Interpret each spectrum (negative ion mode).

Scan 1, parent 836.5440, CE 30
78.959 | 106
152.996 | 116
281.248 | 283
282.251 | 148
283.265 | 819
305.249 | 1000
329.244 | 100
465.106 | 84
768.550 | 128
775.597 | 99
Ion formula probably C46H79NO10P-. Retention 19.5 min.

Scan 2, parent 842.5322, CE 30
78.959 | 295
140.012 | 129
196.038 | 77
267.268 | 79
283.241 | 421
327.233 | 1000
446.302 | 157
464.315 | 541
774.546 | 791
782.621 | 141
Probably PE O-40:7, C45H78NO7P, as [M-H+HCOONa]-. Another ion of the same compound would help confirm this. Retention 19.2 min.

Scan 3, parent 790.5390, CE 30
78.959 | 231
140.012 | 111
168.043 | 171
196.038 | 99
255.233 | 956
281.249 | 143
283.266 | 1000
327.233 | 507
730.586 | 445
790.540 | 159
Ion formula C45H77NO8P-; adduct and structure open. Likely class: Glycerophospholipids. Retention 19.2 min.

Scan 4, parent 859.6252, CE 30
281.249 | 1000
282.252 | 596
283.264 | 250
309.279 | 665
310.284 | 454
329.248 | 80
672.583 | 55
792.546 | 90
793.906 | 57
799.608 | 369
Probably PC 38:2, C46H88NO8P, as [M+HCOO]-. What was isolated is the M+1 isotope of that ion. Retention 19.6 min.

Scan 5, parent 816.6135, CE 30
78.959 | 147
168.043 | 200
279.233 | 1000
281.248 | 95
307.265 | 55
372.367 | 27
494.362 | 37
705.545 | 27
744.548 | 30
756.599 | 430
C45H87NO9P-; most likely C44H86NO7P as [M+HCOO]-. No structure assigned. Retention 19.5 min.

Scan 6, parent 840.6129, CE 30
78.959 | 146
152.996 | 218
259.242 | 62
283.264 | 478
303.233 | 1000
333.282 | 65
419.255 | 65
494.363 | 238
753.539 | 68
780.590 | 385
Tentatively the lipid PC O-38:4 (C46H86NO7P, [M+HCOO]-). Retention 19.4 min.

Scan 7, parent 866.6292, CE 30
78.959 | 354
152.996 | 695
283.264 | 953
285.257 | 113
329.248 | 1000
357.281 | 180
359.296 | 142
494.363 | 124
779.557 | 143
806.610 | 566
Tentatively the lipid PC O-40:5 (C48H88NO7P, [M+HCOO]-). Retention 19.3 min.

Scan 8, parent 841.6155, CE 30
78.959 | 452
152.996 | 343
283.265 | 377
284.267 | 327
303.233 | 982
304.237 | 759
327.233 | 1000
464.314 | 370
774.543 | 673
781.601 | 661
Tentatively the lipid PC O-38:4 (C46H86NO7P, [M+HCOO]-). What was isolated is the M+1 isotope of that ion. Retention 19.3 min.

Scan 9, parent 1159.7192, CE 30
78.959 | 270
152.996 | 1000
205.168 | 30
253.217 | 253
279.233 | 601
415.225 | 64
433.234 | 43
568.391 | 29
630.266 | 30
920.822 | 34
C61H109O16P2-; most likely C61H110O16P2 as [M-H]-. No structure assigned. Likely class: Glycerophospholipids. Retention 19.3 min.
Structure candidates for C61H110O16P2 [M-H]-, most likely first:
- CCCCCC=CCC=CCCCCCCCC(=O)OCC(COP(=O)(O)OCC(O)COP(=O)(O)OCC(O)COC(=O)CCCCCCCC=CCCCCCC)OC(=O)CCCCCCCC=CCC=CCCCCC 9%
- CCCCCC=CCC=CCCCCCCCC(=O)OCC(O)COP(=O)(O)OCC(O)COP(=O)(O)OCC(COC(=O)CCCCCCCC=CCCCCCC)OC(=O)CCCCCCCC=CCC=CCCCCC 6%
- CCCCCC=CCC=CCCCCCCCC(=O)OCC(O)COP(=O)(O)OCC(O)COP(=O)(O)OCC(COC(=O)CCCCCCCC=CCC=CCCCCC)OC(=O)CCCCCCCC=CCCCCCC 4%
- not listed 81%

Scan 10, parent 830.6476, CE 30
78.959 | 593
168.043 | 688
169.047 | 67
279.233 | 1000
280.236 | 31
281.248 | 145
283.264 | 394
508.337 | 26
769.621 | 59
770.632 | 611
Lipid SM 40:2;O2 (C45H89N2O6P, [M+HCOO]-); chains and positions are not fixed. What was isolated is the M+1 isotope of that ion. The spectrum may be mixed. Retention 19.6 min.

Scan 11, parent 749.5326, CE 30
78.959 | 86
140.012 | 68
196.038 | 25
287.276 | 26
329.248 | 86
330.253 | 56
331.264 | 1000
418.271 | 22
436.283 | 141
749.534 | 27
Probably PE O-38:6, C43H76NO7P, as [M-H]-. What was isolated is the M+1 isotope of that ion. Retention 19.3 min.

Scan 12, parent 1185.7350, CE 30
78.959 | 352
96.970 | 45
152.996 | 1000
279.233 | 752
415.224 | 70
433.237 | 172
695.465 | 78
C63H111O16P2-; most likely C63H112O16P2 as [M-H]-. No structure assigned. Retention 19.7 min.
Structure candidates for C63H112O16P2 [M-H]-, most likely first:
- CCCCCC=CCC=CCCCCCCCC(=O)OCC(O)COP(=O)(O)OCC(O)COP(=O)(O)OCC(COC(=O)CCCCCCCC=CCC=CCCCCC)OC(=O)CCCCCCCC=CCC=CCCCCC 43%
- 1,2,2'-trilinoleoyl-,1'-monolysocardiolipin, CCCCCC=CCC=CCCCCCCCC(=O)OCC(COP(=O)(O)OCC(O)COP(=O)(O)OCC(CO)OC(=O)CCCCCCCC=CCC=CCCCCC)OC(=O)CCCCCCCC=CCC=CCCCCC 15%
- not listed 42%

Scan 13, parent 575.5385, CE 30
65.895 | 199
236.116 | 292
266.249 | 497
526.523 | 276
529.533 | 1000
Reads as inorganic or metal-containing ion. Retention 19.2 min.

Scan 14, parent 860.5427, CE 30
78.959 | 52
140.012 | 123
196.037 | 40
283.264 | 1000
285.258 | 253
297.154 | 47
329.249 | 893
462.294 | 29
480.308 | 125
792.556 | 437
Probably PE 40:5, C45H80NO8P, as [M-H+HCOONa]-. Another ion of the same compound would help confirm this. Retention 19.4 min.

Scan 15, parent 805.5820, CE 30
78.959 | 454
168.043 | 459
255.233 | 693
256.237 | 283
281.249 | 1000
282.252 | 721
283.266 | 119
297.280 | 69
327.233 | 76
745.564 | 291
Probably PC 34:1, C42H82NO8P, as [M+HCOO]-. What was isolated is the M+1 isotope of that ion. Retention 19.5 min.

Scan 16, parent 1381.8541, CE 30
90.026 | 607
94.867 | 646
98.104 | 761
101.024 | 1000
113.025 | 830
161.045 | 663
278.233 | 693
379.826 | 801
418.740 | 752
Ion formula probably C69H125N2O25-. This scan alone may not settle the call. Some main peaks are unassigned, so the spectrum may be mixed. Retention 19.6 min.

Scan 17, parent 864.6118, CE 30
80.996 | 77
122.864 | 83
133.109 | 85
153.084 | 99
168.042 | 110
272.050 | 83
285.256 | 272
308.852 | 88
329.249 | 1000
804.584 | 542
C49H87NO9P-; most likely C48H86NO7P as [M+HCOO]-. No structure assigned. Likely class: Glycerophospholipids. This scan alone may not settle the call. Retention 19.5 min.

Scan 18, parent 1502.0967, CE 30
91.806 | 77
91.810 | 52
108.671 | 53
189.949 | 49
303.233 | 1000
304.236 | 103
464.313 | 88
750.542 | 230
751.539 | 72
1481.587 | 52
Lipid PE O-38:5 (C43H78NO7P, [2M-H]-); chains and positions are not fixed. Another ion of the same compound would help confirm this. Retention 19.6 min.

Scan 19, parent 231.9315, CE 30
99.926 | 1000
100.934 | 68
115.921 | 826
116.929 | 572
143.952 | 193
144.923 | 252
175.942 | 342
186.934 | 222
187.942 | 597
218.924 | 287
Reads as inorganic or metal-containing ion. Retention 19.4 min.

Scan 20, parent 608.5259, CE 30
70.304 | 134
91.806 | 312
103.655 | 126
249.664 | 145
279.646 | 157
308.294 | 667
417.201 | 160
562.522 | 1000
Ion formula C37H70NO5-; adduct and structure open. This scan alone may not settle the call. Retention 19.6 min.

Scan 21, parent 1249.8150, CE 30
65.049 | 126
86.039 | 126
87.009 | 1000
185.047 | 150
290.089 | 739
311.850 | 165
C64H117N2O21-; most likely C64H118N2O21 as [M-H]-. No structure assigned. Retention 19.4 min.
Structure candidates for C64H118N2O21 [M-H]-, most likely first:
- GM3 d18:1/23:0, CCCCCCCCCCCCCC=CC(O)C(COC1OC(CO)C(OC2OC(CO)C(O)C(OC3(C(=O)O)CC(O)C(NC(C)=O)C(C(O)C(O)CO)O3)C2O)C(O)C1O)NC(=O)CCCCCCCCCCCCCCCCCCCCCC 43%
- GM3 d20:1/21:0, CCCCCCCCCCCCCCCC=CC(O)C(COC1OC(CO)C(OC2OC(CO)C(O)C(OC3(C(=O)O)CC(O)C(NC(C)=O)C(C(O)C(O)CO)O3)C2O)C(O)C1O)NC(=O)CCCCCCCCCCCCCCCCCCCC 17%
- not listed 40%

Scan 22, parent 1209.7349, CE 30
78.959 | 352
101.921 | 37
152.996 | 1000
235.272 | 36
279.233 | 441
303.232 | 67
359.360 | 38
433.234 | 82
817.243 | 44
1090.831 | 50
Ion formula probably C65H111O16P2-. Retention 19.4 min.
Structure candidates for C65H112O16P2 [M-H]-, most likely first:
- CCC=CCC=CCC=CCC=CCC=CCCCC(=O)OCC(O)COP(=O)(O)OCC(O)COP(=O)(O)OCC(COC(=O)CCCCCCCC=CCC=CCCCCC)OC(=O)CCCCCCCC=CCCCCCCCC 7%
- CCCCCC=CCC=CCC=CCC=CCCCC(=O)OC(COC(=O)CCCCCCCC=CCC=CCCCCC)COP(=O)(O)OCC(O)COP(=O)(O)OCC(O)COC(=O)CCCCCCCC=CCC=CCCCCC 6%
- not listed 87%

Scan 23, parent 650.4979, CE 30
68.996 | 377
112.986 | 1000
Tentatively the lipid Cer 34:1;O2 (C34H67NO3, [M+CF3COO]-). Another ion of the same compound would help confirm this. Retention 19.2 min.

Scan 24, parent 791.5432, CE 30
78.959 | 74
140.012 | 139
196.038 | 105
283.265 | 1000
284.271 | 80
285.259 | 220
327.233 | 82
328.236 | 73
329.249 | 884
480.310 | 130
Lipid PE 40:6 (C45H78NO8P, [M-H]-); chains and positions are not fixed. What was isolated is the M+1 isotope of that ion. Retention 19.5 min.

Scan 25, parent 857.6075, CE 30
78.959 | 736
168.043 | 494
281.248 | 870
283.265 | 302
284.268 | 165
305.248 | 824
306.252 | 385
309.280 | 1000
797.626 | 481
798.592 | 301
Tentatively the lipid PC 38:3 (C46H86NO8P, [M+HCOO]-). What was isolated is the M+1 isotope of that ion. Retention 19.7 min.

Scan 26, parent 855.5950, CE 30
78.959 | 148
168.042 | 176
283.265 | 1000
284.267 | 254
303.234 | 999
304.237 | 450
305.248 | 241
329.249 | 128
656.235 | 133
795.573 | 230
Probably PC 38:4, C46H84NO8P, as [M+HCOO]-. What was isolated is the M+1 isotope of that ion. Retention 19.6 min.

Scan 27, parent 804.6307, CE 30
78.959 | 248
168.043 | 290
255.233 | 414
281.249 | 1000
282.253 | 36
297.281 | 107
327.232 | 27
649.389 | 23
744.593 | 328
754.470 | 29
Probably SM 38:1;O2, C43H87N2O6P, as [M+HCOO]-. What was isolated is the M+1 isotope of that ion. The spectrum may be mixed. Retention 19.6 min.

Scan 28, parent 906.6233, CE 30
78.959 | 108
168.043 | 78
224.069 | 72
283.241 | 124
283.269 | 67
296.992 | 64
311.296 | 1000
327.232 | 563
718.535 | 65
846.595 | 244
Tentatively the lipid PC 42:6 (C50H88NO8P, [M+HCOO]-). Retention 19.5 min.

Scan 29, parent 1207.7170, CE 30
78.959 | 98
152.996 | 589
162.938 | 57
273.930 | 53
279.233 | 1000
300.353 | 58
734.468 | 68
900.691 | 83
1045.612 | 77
Ion formula probably C63H110NaO16P2-. Another ion of the same compound would help confirm this. Retention 19.5 min.

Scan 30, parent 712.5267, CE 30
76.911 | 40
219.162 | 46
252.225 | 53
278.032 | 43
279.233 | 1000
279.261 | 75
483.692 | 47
C40H75NO7P-; most likely C40H76NO7P as [M-H]-. No structure assigned. Likely class: Glycerophospholipids. This scan alone may not settle the call. Retention 19.3 min.

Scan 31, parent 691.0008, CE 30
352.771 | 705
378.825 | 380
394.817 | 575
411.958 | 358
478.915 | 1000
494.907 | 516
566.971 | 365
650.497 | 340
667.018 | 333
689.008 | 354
Reads as inorganic or metal-containing ion. Retention 19.7 min.

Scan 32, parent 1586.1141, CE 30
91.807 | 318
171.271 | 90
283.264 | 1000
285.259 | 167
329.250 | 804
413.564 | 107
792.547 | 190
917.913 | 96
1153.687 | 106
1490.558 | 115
Lipid PE 40:5 (C45H80NO8P, [2M-H]-); chains and positions are not fixed. Another ion of the same compound would help confirm this. Retention 19.6 min.

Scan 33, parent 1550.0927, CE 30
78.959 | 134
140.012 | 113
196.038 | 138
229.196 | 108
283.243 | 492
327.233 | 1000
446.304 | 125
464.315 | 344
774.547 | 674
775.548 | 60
Lipid PE O-40:7 (C45H78NO7P, [2M-H]-); chains and positions are not fixed. Another ion of the same compound would help confirm this. Retention 19.2 min.

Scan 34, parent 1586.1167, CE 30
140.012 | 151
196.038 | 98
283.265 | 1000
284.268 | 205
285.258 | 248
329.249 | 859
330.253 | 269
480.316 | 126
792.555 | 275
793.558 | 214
Ion formula C90H159N2O16P2-; adduct and structure open. Likely class: Glycerophospholipids. Another ion of the same compound would help confirm this. Retention 19.4 min.

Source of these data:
Instrument: Thermo Q Exactive Orbitrap
Method: negative mode
Run type: pooled QC
Sample: chromatography: Reversed phase; Imtakt Cadenza CD-C18 (150 x 2.1mm, 3um); material: Heart; genotype: WT; sample source: Heart
Project: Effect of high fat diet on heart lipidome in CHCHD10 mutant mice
